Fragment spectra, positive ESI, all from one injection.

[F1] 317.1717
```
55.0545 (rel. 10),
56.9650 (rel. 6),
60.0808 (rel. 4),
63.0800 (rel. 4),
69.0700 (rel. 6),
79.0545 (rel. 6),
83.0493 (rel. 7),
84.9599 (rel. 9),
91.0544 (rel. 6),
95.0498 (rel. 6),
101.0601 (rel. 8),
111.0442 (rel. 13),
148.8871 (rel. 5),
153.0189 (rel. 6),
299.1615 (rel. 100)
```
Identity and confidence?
Mass differences fit H2O to 299.1615. Fragments with one fitting formula: 111.0442 C6H7O2+, 91.0544 C7H7+, 83.0493 C5H7O+, 79.0545 C6H7+, 69.0700 C5H9+, 55.0545 C4H7+. Candidate ion formulas, none certain: C17H26NaO4+ (58% of fragment height). RT = 507 s CE 60.

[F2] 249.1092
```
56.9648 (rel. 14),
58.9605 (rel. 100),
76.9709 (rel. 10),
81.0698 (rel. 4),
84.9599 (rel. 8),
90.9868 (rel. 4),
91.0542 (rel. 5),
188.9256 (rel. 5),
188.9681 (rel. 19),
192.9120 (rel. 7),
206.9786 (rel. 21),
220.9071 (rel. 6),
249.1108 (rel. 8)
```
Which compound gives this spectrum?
Best ion formula, uncertain: C12H18NaO4+. This spectrum alone may not be enough to confirm it. Some main peaks are unassigned, so the spectrum may be mixed. The spectrum may be mixed. RT = 507 s CE 60.

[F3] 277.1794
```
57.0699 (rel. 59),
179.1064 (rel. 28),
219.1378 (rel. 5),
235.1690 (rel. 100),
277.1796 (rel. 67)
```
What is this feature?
Tentatively (2,6-ditert-butyl-4-formylphenyl) acetate, CC(=O)Oc1c(C(C)(C)C)cc(C=O)cc1C(C)(C)C or a related isomer (C17H24O3, [M+H]+). RT = 508 s CE 60.
Assigned peaks: 57.0699 C4H9+; 179.1064 C11H15O2+ loss of C6H10O; 219.1378 C14H19O2+ loss of C3H6O; 235.1690 C15H23O2+ loss of C2H2O; 277.1796 C17H25O3+ precursor
Chance of each structure for C17H24O3 [M+H]+: (2,6-ditert-butyl-4-formylphenyl) acetate, CC(=O)Oc1c(C(C)(C)C)cc(C=O)cc1C(C)(C)C: 21%; (2,4-ditert-butyl-6-formylphenyl) acetate, CC(=O)Oc1c(C=O)cc(C(C)(C)C)cc1C(C)(C)C: 5%; (3,6-ditert-butyl-2-formylphenyl) acetate, CC(=O)Oc1c(C(C)(C)C)ccc(C(C)(C)C)c1C=O: 3%; CC(=O)OC=C1C=C(C(C)(C)C)C(=O)C(C(C)(C)C)=C1: 3%; something else: 68%

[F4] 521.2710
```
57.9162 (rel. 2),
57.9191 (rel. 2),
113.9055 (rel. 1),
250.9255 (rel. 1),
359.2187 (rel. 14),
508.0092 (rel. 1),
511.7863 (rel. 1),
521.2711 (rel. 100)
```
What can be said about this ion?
Best ion formula, uncertain: C26H42NaO9+. RT = 511 s CE 60.
Assigned peaks: 359.2187 C20H32NaO4+; 521.2711 C26H42NaO9+ precursor

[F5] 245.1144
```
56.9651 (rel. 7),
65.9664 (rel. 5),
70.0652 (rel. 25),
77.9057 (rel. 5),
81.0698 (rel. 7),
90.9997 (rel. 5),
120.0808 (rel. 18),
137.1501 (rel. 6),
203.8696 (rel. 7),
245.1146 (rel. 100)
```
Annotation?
Fragments with one fitting formula: 120.0808 C8H10N+, 81.0698 C6H9+, 70.0652 C4H8N+. Commonly read as 120.0808 (phenylalanine immonium), 70.0652 (proline immonium), though other structures fit. RT = 512 s CE 60.

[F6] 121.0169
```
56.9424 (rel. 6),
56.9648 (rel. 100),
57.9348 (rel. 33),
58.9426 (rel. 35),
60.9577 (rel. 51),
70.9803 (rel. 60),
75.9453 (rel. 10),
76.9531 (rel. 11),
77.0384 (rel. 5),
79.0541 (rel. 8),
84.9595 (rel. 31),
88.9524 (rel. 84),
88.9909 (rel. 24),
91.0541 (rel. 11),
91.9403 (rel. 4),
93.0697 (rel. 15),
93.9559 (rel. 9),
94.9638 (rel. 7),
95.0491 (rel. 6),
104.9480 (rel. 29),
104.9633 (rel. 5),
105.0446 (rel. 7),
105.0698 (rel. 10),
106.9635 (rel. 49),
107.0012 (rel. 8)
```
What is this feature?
Reads as inorganic or metal-containing ion. The spectrum may be mixed. RT = 516 s CE 60.

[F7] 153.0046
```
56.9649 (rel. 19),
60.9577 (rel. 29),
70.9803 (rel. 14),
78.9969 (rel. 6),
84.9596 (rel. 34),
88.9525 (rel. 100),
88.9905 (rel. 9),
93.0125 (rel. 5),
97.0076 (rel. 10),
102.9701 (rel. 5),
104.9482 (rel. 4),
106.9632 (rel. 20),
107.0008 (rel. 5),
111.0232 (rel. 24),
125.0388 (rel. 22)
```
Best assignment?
Reads as inorganic or metal-containing ion. This scan alone may not settle the call. The spectrum may be mixed. RT = 521 s CE 60.

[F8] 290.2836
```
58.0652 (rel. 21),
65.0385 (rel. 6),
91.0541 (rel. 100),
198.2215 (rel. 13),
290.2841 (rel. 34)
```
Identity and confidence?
[M]+ of C20H36N; probably benzyl-dimethyl-undecylazanium, CCCCCCCCCCC[N+](C)(C)Cc1ccccc1 or a near isomer. Class: Benzene and substituted derivatives. RT = 523 s CE 60.
Assigned peaks: 58.0652 C3H8N+; 65.0385 C5H5+; 91.0541 C7H7+; 198.2215 C13H28N+ loss of C7H8; 290.2841 C20H36N+ precursor
Chance of each structure for C20H36N [M]+: benzyl-dimethyl-undecylazanium, CCCCCCCCCCC[N+](C)(C)Cc1ccccc1: 75%; something else: 25%

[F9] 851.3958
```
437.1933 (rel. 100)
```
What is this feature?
Best ion formula, uncertain: C48H60NaO12+. RT = 525 s CE 60.
Assigned peaks: 437.1933 C24H30NaO6+

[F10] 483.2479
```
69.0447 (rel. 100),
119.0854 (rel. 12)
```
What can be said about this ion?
Candidate ion formulas, none certain: C27H35N2O6+ (93% of fragment height). Top candidate: [M+H]+ of C27H34N2O6. If C27H35N2O6+: fragments: 119.0854 C9H11+, 69.0447 C3H5N2+. RT = 525 s CE 60.

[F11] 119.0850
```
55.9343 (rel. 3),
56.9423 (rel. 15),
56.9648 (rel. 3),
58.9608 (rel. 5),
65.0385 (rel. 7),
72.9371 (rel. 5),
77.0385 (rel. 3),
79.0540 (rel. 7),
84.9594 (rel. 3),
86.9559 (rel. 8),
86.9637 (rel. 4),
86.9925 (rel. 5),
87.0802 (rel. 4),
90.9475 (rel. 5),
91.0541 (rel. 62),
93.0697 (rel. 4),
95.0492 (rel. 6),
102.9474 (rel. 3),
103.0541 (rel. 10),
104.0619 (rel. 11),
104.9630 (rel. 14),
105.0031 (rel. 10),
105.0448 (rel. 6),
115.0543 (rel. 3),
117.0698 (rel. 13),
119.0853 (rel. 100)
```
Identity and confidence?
Best ion formula, uncertain: C9H11+. May be an in-source fragment. The spectrum may be mixed. RT = 526 s CE 60.
Assigned peaks: 65.0385 C5H5+ loss of C4H6; 77.0385 C6H5+ loss of C3H6; 79.0540 C6H7+ loss of C3H4; 91.0541 C7H7+ loss of C2H4; 93.0697 C7H9+ loss of C2H2; 103.0541 C8H7+ loss of CH4; 104.0619 C8H8+•; 119.0853 C9H11+ precursor

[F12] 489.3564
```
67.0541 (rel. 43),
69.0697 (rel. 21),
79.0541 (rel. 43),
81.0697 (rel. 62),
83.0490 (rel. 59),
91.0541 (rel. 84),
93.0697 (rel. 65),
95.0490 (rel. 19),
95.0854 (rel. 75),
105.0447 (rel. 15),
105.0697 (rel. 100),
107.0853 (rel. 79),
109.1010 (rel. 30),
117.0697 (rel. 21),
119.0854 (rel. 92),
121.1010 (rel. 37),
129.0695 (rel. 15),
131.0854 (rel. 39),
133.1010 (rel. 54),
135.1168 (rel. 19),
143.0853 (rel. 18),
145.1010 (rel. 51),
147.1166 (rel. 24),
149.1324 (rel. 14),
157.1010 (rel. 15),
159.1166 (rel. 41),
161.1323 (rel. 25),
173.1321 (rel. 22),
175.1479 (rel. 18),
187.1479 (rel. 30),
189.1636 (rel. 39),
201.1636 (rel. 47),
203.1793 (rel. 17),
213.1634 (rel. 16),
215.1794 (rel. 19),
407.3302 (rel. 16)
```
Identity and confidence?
C30H49O5+; most likely C30H48O5 as [M+H]+. No structure assigned. Class: Prenol lipids. RT = 530 s CE 60.
Assigned peaks: 67.0541 C5H7+; 69.0697 C5H9+; 79.0541 C6H7+; 81.0697 C6H9+; 83.0490 C5H7O+; 91.0541 C7H7+; 93.0697 C7H9+; 95.0490 C6H7O+; 95.0854 C7H11+; 105.0697 C8H9+; 107.0853 C8H11+; 109.1010 C8H13+; 117.0697 C9H9+; 119.0854 C9H11+; 121.1010 C9H13+; 129.0695 C10H9+; 131.0854 C10H11+; 133.1010 C10H13+; 135.1168 C10H15+; 143.0853 C11H11+; 145.1010 C11H13+; 147.1166 C11H15+; 149.1324 C11H17+; 157.1010 C12H13+; 159.1166 C12H15+; 161.1323 C12H17+; 173.1321 C13H17+; 175.1479 C13H19+; 187.1479 C14H19+; 189.1636 C14H21+; 201.1636 C15H21+; 203.1793 C15H23+; 213.1634 C16H21+; 215.1794 C16H23+; 407.3302 C29H43O+ loss of CH6O4
Chance of each structure for C30H48O5 [M+H]+: euscaphic acid, CC1CCC2(C(=O)O)CCC3(C)C(=CCC4C5(C)CC(O)C(O)C(C)(C)C5CCC43C)C2C1(C)O: 11%; Asiatic Acid, CC1CCC2(C(=O)O)CCC3(C)C(=CCC4C5(C)CC(O)C(O)C(C)(CO)C5CCC43C)C2C1C: 9%; CC1CC(C(=O)O)C2CCC3(C)C(=CCC4C5(C)CC(O)C(O)C(C)(CO)C5CCC43C)C2C1C: 5%; CC1CCC2(C(=O)O)CCC3(C)C(=CCC4C5(C)CCC(O)(O)C(C)(CO)C5CCC43C)C2C1C: 3%; arjunic acid, CC1(C)CCC2(C(=O)O)CCC3(C)C(=CCC4C5(C)CC(O)C(O)C(C)(C)C5CCC43C)C2C1O: 3%; something else: 69%

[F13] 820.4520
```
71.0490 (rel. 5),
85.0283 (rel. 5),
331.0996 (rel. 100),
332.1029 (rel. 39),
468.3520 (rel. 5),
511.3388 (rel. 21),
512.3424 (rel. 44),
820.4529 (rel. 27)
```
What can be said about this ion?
C42H68NaO14+; most likely C42H68O14 as [M+Na]+. No structure assigned. Class: Prenol lipids. What was isolated is the M+1 isotope of that ion. RT = 531 s CE 60.

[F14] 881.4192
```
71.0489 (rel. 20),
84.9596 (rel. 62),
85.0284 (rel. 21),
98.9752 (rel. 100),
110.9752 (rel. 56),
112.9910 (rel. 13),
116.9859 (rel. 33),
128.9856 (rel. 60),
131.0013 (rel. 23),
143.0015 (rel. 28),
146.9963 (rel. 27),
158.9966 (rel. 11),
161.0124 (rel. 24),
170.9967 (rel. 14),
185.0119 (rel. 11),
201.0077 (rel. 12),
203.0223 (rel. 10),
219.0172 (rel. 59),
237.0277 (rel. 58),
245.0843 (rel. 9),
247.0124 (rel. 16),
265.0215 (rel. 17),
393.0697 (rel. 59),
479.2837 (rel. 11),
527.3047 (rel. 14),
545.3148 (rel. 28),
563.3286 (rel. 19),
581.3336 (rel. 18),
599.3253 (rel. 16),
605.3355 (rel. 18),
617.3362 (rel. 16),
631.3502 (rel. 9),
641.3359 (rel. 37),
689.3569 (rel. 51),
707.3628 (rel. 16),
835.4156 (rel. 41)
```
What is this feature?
Mass differences fit CH2O2 to 835.4156. Fragments with one fitting formula: 85.0284 C4H5O2+, 71.0489 C4H7O+. RT = 533 s CE 60.

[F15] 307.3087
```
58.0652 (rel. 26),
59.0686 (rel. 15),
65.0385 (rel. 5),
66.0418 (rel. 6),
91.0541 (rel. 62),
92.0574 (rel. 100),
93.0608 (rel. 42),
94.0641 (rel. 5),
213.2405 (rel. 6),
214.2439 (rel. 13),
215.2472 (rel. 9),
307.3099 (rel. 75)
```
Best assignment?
Fragments with one fitting formula: 91.0541 C7H7+, 65.0385 C5H5+, 58.0652 C3H8N+. Commonly read as 91.0541 (benzyl or tropylium), though other structures fit. RT = 543 s CE 60.

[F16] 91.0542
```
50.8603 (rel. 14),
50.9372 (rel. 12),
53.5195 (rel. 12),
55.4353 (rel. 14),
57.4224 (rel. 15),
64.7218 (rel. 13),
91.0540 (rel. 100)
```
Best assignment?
Composition C7H7+; not identified further. May be an in-source fragment. The spectrum may be mixed. RT = 546 s CE 60.

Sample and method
Mass spectrometer: Thermo Q Exactive Orbitrap
Study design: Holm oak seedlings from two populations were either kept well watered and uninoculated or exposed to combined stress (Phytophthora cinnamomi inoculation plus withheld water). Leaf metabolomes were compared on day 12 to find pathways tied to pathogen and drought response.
Run type: pooled QC
Method: positive mode
Sample: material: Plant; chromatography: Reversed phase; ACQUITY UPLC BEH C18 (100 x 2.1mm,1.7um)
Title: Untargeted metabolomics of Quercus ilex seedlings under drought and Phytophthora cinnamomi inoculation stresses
